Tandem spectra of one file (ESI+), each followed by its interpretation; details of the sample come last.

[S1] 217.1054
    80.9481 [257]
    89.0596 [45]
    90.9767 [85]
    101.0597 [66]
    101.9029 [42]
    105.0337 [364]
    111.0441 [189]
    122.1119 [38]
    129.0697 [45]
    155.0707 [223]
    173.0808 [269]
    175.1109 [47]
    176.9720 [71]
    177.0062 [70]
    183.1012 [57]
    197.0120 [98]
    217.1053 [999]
Likely inorganic or metal-containing ion. A better scan would help confirm this. (p = 0.77). Retention time: 184 s.

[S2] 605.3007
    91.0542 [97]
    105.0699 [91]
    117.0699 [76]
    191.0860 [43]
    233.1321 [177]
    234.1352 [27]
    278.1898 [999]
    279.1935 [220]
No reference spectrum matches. Formula: undetermined. Low-mass fragments fit 117.0699 C9H9+, 105.0699 C8H9+, 91.0542 C7H7+. Retention time: 181 s.

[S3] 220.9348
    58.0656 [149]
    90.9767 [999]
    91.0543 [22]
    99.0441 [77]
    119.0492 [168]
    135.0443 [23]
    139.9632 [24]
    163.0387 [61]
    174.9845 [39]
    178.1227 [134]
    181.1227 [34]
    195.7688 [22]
Likely inorganic or metal-containing ion. A better scan would help confirm this. (p = 0.78). Retention time: 187 s.

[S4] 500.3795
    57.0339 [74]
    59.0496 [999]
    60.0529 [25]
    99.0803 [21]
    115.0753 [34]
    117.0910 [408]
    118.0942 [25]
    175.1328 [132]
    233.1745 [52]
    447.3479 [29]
Likely PPG (8), CC(O)COC(C)COC(C)COC(C)COC(C)COC(C)COC(C)COC(C)CO (C24H50O9, [M+NH4]+). Likely class: Organooxygen compounds. (p = 0.72). Retention time: 186 s.
Chance of each structure for C24H50O9 [M+NH4]+: PPG (8), CC(O)COC(C)COC(C)COC(C)COC(C)COC(C)COC(C)COC(C)CO, p=0.72; CC(O)COC(C)COC(C)COC(C)COCC(C)OCC(C)OCC(C)OCC(C)O, p=0.06; none of these, p=0.22
Peak formulas, by exact mass: 57.0339: C3H5O+; 59.0496: C3H7O+; 117.0910: C6H13O2+; 175.1328: C9H19O3+; 233.1745: C12H25O4+

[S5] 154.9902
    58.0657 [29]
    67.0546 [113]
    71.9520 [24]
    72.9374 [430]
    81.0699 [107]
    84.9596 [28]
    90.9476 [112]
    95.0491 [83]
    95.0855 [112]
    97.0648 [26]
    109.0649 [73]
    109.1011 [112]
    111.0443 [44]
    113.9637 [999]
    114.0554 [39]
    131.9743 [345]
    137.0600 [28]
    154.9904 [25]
Reads as iron adduct ion (FeC4H7N2O+). (p = 0.96). Retention time: 186 s.

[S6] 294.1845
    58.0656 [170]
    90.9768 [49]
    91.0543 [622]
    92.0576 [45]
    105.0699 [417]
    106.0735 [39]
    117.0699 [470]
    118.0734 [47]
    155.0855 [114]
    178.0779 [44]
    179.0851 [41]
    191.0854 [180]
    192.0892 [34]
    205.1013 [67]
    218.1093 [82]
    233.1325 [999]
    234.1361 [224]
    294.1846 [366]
Likely Amitriptylinoxide, C[N+](C)([O-])CCC=C1c2ccccc2CCc2ccccc21 (C20H23NO, [M+H]+). Likely class: Dibenzocycloheptenes. (p = 0.83). Retention time: 181 s.
Chance of each structure for C20H23NO [M+H]+: Amitriptylinoxide, C[N+](C)([O-])CCC=C1c2ccccc2CCc2ccccc21, p=0.83; none of these, p=0.17
Peak formulas, by exact mass: 58.0656: C3H8N+ dimethyliminium; 91.0543: C7H7+ benzyl/tropylium; 105.0699: C8H9+; 117.0699: C9H9+; 155.0855: C12H11+; 179.0851: C14H11+; 191.0854: C15H11+; 205.1013: C16H13+ (*C=C1c2ccccc2CCc2ccccc21); 233.1325: C18H17+ (*CCC=C1c2ccccc2CCc2ccccc21); 294.1846: precursor

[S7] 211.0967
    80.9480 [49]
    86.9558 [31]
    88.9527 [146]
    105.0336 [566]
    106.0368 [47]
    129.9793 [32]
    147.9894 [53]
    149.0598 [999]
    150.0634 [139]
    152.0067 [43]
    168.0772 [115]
Tentatively 2-(2-Hydroxyethoxy)ethyl benzoate, O=C(OCCOCCO)c1ccccc1 (C11H14O4, [M+H]+). Likely class: Benzene and substituted derivatives. (p = 0.60). Retention time: 185 s.
Chance of each structure for C11H14O4 [M+H]+: 2-(2-Hydroxyethoxy)ethyl benzoate, O=C(OCCOCCO)c1ccccc1, p=0.60; none of these, p=0.40
Peak formulas, by exact mass: 105.0336: C7H5O+; 149.0598: C9H9O2+ loss of C2H6O2; 168.0772: C9H12O3+•

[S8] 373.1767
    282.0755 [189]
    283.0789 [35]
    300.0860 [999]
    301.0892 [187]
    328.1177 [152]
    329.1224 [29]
Ion formula probably C20H25N2O5+. Another ion of the same compound would help confirm this. (p = 0.55). Retention time: 180 s.
Peak formulas, by exact mass: 300.0860: C16H14NO5+ loss of C4H11N; 328.1177: C18H18NO5+ loss of C2H7N

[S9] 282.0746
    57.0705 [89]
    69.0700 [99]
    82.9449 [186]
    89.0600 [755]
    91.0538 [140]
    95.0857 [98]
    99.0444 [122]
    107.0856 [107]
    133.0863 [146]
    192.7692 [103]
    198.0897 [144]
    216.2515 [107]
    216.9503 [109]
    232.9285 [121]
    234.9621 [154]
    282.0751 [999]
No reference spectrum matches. Ranked ion formulas (unconfirmed): C9H17NO7P+, score 0.25. Low-mass fragments fit 107.0856 C8H11+, 95.0857 C7H11+, 91.0538 C7H7+, 89.0600 C4H9O2+, 69.0700 C5H9+, 57.0705 C4H9+. Often a marker: 91.0538 (benzyl or tropylium), 89.0600 (polyethylene glycol unit); isomers are possible. Retention time: 181 s.

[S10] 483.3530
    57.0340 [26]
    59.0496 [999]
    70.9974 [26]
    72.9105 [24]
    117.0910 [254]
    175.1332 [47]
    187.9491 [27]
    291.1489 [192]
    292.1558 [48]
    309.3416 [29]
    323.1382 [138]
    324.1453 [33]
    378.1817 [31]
Likely PPG (8), CC(O)COC(C)COC(C)COC(C)COC(C)COC(C)COC(C)COC(C)CO (C24H50O9, [M+H]+). Likely class: Organooxygen compounds. (p = 0.71). Retention time: 186 s.
Chance of each structure for C24H50O9 [M+H]+: PPG (8), CC(O)COC(C)COC(C)COC(C)COC(C)COC(C)COC(C)COC(C)CO, p=0.71; CC(O)COCC(C)OC(C)(C)OC(C)COCC(C)OC(C)(C)OC(C)COCC(C)O, p=0.05; CC(O)COC(C)COC(C)COC(C)COCC(C)OCC(C)OCC(C)OCC(C)O, p=0.03; none of these, p=0.21
Peak formulas, by exact mass: 59.0496: C3H7O+; 117.0910: C6H13O2+; 175.1332: C9H19O3+

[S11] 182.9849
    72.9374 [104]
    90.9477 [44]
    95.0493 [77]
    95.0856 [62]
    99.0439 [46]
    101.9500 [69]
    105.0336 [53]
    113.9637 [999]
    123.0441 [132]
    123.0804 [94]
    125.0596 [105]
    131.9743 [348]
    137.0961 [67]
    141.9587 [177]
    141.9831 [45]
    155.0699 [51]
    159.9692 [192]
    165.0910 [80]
Reads as iron adduct ion (FeC5H7N2O2+). A better scan would help confirm this. (p = 0.92). Retention time: 186 s.

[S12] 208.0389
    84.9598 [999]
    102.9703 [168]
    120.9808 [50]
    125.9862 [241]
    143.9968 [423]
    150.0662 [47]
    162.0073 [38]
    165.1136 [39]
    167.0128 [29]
Reads as calcium adduct ion (CaC7H10N3O2+). (p = 0.80). Retention time: 183 s.

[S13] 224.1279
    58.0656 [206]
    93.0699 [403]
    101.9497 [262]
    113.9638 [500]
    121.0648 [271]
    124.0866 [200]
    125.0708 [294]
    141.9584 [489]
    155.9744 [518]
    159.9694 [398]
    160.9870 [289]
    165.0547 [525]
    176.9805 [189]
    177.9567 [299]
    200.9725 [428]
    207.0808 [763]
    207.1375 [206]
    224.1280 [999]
Ion formula probably C12H18NO3+. Much of the strong signal is not assigned to this ion. Retention time: 183 s.

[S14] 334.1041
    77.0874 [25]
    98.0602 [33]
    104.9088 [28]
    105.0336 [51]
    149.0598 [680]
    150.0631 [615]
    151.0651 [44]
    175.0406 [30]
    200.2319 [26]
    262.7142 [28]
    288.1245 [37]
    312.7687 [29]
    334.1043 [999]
C18H17NNaO4+; most likely C18H17NO4 as [M+Na]+. No structure assigned. Another ion of the same compound would help confirm this. (p = 0.88). Retention time: 180 s.
Peak formulas, by exact mass: 98.0602: C5H8NO+; 105.0336: C7H5O+; 149.0598: C9H9O2+; 334.1043: precursor

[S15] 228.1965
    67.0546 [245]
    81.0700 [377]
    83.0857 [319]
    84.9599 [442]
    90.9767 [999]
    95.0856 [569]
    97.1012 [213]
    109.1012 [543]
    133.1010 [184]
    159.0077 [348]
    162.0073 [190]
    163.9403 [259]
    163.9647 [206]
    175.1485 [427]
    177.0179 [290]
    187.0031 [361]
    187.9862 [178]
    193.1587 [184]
Ion formula probably C13H26NO2+. (p = 0.78). Retention time: 187 s.
Peak formulas, by exact mass: 67.0546: C5H7+; 81.0700: C6H9+; 83.0857: C6H11+; 95.0856: C7H11+; 97.1012: C7H13+; 109.1012: C8H13+; 133.1010: C10H13+ loss of C3H13NO2; 175.1485: C13H19+ loss of 2 H2O + NH3; 193.1587: C13H21O+ loss of H2O + NH3

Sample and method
Organism or sample type: Homo sapiens
Instrument: Q Exactive
This injection: method: C18 reverse phase, positive ESI, Q Exactive; extract: ethanol-water (9:1)
Keywords: SEED, untargeted metabolomics, fecal
Accession: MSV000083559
